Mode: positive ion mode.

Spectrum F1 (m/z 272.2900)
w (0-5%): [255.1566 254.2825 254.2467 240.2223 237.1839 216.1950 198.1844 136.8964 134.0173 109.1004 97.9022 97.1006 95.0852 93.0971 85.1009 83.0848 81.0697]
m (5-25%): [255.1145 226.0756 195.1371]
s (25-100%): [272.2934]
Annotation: Unknown. Retention time: 10.1 min.

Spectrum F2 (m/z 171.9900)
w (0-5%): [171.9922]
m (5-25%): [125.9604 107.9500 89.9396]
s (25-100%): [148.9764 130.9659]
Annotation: Reads as inorganic or metal-containing ion. Retention time: 13.5 min.

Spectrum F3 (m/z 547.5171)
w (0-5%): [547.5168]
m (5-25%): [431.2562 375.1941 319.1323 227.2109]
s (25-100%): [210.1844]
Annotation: Formula candidates: C35H67N2O2+ (score 0.92, explains 57%). Under C35H67N2O2+: peaks explained: 227.2109 C13H27N2O+, 210.1844 C13H24NO+. Retention time: 11.2 min.

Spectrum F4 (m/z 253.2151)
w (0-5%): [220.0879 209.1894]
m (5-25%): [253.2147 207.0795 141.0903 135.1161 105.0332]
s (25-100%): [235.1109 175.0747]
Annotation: Composition C16H29O2+; not identified further. This scan alone may not settle the call. Much of the strong signal is not assigned to this ion. Retention time: 9.8 min.

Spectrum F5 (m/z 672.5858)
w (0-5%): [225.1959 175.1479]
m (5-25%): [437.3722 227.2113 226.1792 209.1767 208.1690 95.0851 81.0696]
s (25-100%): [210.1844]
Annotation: By mass alone: 95.0851 C7H11+, 81.0696 C6H9+. Formula candidates: C38H78N3O6+ (score 0.09, explains 86%). Retention time: 12.0 min.

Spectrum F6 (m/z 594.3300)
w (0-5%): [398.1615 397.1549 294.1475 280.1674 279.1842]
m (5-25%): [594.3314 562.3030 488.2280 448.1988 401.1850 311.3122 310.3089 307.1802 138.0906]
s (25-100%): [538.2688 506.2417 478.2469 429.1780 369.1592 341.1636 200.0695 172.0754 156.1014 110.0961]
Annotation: Precursor loses CH4O to 562.3030, C4H8 to 538.2688. By mass alone: 156.1014 C8H14NO2+, 138.0906 C8H12NO+, 110.0961 C7H12N+. Formula candidates: C37H44N3O4+ (score 0.22, explains 91%). Retention time: 11.0 min.

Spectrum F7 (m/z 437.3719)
w (0-5%): [173.1317 [C13H17+] 79.0541 [C6H7+]]
m (5-25%): [437.3716 [C26H49N2O3+ (precursor)] 420.3451 [C26H46NO3+ (loss of NH3)] 419.3616 [C26H47N2O2+ (loss of H2O)] 403.3189 384.3244 [C26H42NO+ (loss of 2 H2O + NH3)] 367.2980 227.2109 [C13H27N2O+] 159.1162 [C12H15+] 149.1319 [C11H17+] 147.1162 [C11H15+] 145.1006 [C11H13+] 135.1161 [C10H15+] 133.1005 [C10H13+] 131.0849 [C10H11+] 121.1006 [C9H13+] 119.0850 [C9H11+] 109.1007 [C8H13+] 107.0850 [C8H11+] 105.0694 [C8H9+] 93.0695 [C7H9+] 83.0853 [C6H11+] 81.0697 [C6H9+]]
s (25-100%): [402.3348 [C26H44NO2+ (loss of H2O + NH3)] 385.3084 210.1843 [C13H24NO+] 95.0851 [C7H11+]]
Annotation: Best ion formula, uncertain: C26H49N2O3+. This scan alone may not settle the call. Retention time: 10.2 min.

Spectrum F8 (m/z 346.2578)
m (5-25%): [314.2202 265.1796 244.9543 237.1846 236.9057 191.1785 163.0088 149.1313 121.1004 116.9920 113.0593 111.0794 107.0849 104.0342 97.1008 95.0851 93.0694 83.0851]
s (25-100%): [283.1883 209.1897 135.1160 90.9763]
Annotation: By mass alone: 135.1160 C10H15+, 121.1004 C9H13+, 113.0593 C6H9O2+, 107.0849 C8H11+, 104.0342 C3H6NO3+, 97.1008 C7H13+, 95.0851 C7H11+, 93.0694 C7H9+, 83.0851 C6H11+. Retention time: 10.5 min.

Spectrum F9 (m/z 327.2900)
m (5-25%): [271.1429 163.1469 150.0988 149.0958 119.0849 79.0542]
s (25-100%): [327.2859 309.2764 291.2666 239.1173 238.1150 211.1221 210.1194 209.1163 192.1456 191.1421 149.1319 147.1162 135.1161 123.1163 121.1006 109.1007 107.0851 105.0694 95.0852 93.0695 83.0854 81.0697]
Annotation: By mass alone: 123.1163 C9H15+, 121.1006 C9H13+, 119.0849 C9H11+, 109.1007 C8H13+, 107.0851 C8H11+, 105.0694 C8H9+, 95.0852 C7H11+, 93.0695 C7H9+, 83.0854 C6H11+, 81.0697 C6H9+, 79.0542 C6H7+. Retention time: 10.1 min.

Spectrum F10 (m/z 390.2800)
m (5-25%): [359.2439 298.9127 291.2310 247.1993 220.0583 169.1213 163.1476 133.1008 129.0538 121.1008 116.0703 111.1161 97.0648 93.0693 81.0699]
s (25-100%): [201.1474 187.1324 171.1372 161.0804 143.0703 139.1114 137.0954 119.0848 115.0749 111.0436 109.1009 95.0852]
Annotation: By mass alone: 171.1372 C10H19O2+, 169.1213 C10H17O2+, 163.1476 C12H19+, 161.0804 C7H13O4+, 139.1114 C9H15O+, 137.0954 C9H13O+, 133.1008 C10H13+, 129.0538 C6H9O3+, 121.1008 C9H13+, 119.0848 C9H11+, 116.0703 C5H10NO2+, 115.0749 C6H11O2+, 111.1161 C8H15+, 111.0436 C6H7O2+, 109.1009 C8H13+, 97.0648 C6H9O+, 95.0852 C7H11+, 93.0693 C7H9+, 81.0699 C6H9+. Retention time: 10.8 min.

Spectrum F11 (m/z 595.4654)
w (0-5%): [380.0341 246.8241 234.2343 233.1520 [C15H21O2+] 89.9352 79.9729]
m (5-25%): [298.3081 [C19H40NO+] 203.1057 [C13H15O2+]]
s (25-100%): [291.1936 [C18H27O3+] 249.1837 [C16H25O2+] 161.0956 [C11H13O+]]
Annotation: Best ion formula, uncertain: C34H63N2O6+. Retention time: 11.4 min.

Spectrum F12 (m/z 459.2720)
m (5-25%): [417.2568 403.2380 387.9846 373.6790 361.7874 343.1900 [C21H27O4+] 325.3445 315.1968 273.1492 161.9615 121.1000 [C9H13+]]
s (25-100%): [329.2097 [C21H29O3+] 301.1793 [C19H25O3+] 287.1258 [C17H19O4+]]
Annotation: Ion C27H39O6+, likely [M+H]+ of C27H38O6; structure open. Retention time: 11.3 min.

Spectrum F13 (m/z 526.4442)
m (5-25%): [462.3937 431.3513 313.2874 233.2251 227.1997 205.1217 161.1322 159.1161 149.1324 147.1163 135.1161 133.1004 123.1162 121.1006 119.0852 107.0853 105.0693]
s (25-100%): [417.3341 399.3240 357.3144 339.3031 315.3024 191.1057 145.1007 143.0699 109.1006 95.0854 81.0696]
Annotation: By mass alone: 161.1322 C12H17+, 159.1161 C12H15+, 149.1324 C11H17+, 147.1163 C11H15+, 145.1007 C11H13+, 143.0699 C7H11O3+, 135.1161 C10H15+, 133.1004 C10H13+, 123.1162 C9H15+, 121.1006 C9H13+, 119.0852 C9H11+, 109.1006 C8H13+, 107.0853 C8H11+, 105.0693 C8H9+, 95.0854 C7H11+, 81.0696 C6H9+. Formula candidates: C31H60NO5+ (score 0.25, explains 62%). Retention time: 11.7 min.

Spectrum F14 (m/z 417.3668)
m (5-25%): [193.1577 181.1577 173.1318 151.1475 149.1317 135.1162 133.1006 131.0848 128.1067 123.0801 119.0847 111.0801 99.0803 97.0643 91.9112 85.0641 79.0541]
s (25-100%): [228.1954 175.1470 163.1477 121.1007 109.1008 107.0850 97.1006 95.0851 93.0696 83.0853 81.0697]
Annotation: Formula candidates: C23H49N2O4+ (score 0.70, explains 100%). Under C23H49N2O4+: assigned ions: 228.1954 C13H26NO2+, 193.1577 C13H21O+, 181.1577 C12H21O+, 175.1470 C13H19+, 173.1318 C13H17+, 163.1477 C12H19+, 151.1475 C11H19+, 149.1317 C11H17+, 135.1162 C10H15+, 133.1006 C10H13+, 131.0848 C10H11+, 128.1067 C7H14NO+, 123.0801 C8H11O+, 121.1007 C9H13+, 119.0847 C9H11+, 111.0801 C7H11O+, 109.1008 C8H13+, 107.0850 C8H11+, 99.0803 C6H11O+, 97.1006 C7H13+, 97.0643 C6H9O+, 95.0851 C7H11+, 93.0696 C7H9+, 85.0641 C5H9O+, 83.0853 C6H11+, 81.0697 C6H9+, 79.0541 C6H7+. Retention time: 11.4 min.

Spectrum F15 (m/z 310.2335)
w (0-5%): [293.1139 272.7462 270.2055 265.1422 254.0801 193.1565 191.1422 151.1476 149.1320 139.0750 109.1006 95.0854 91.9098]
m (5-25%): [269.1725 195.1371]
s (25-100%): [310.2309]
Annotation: By mass alone: 109.1006 C8H13+. Retention time: 9.8 min.

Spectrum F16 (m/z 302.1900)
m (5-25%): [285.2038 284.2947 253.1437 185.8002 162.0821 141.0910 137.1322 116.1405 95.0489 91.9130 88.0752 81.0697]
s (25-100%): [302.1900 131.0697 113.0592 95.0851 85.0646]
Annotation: By mass alone: 141.0910 C8H13O2+, 137.1322 C10H17+, 113.0592 C6H9O2+, 95.0851 C7H11+, 95.0489 C6H7O+, 88.0752 C4H10NO+, 85.0646 C5H9O+, 81.0697 C6H9+. Retention time: 10.0 min.

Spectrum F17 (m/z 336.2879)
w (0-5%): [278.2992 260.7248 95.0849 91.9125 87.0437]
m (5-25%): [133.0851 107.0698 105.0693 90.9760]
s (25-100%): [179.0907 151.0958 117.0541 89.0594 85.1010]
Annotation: Best ion formula, uncertain: C21H38NO2+. Much of the strong signal is not assigned to this ion. Retention time: 10.8 min.

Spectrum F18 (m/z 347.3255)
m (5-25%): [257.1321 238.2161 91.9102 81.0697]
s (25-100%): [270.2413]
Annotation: By mass alone: 81.0697 C6H9+. Formula candidates: C19H43N2O3+ (score 0.31, explains 57%). Retention time: 10.2 min.

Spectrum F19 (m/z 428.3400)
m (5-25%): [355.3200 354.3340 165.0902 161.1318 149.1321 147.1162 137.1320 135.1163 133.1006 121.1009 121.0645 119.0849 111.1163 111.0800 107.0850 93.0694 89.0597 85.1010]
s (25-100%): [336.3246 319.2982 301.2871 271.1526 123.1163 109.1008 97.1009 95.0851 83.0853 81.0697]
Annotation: By mass alone: 161.1318 C12H17+, 149.1321 C11H17+, 147.1162 C11H15+, 137.1320 C10H17+, 135.1163 C10H15+, 133.1006 C10H13+, 123.1163 C9H15+, 121.1009 C9H13+, 121.0645 C8H9O+, 119.0849 C9H11+, 111.1163 C8H15+, 111.0800 C7H11O+, 109.1008 C8H13+, 107.0850 C8H11+, 97.1009 C7H13+, 95.0851 C7H11+, 93.0694 C7H9+, 89.0597 C4H9O2+, 85.1010 C6H13+, 83.0853 C6H11+, 81.0697 C6H9+. Retention time: 10.9 min.

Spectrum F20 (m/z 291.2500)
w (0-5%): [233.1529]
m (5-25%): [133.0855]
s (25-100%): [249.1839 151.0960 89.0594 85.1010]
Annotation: By mass alone: 89.0594 C4H9O2+, 85.1010 C6H13+. Retention time: 10.1 min.

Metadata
Source given for the study: environmental samples
Instrument: Q Exactive
Run details: setting: Amazon rain-forest soil; material: soil dissolved organic matter; method: C18 reverse phase, positive mode, Q Exactive; extract: solid phase extraction (PPL), methanol
Study: Soil DOM
Keywords: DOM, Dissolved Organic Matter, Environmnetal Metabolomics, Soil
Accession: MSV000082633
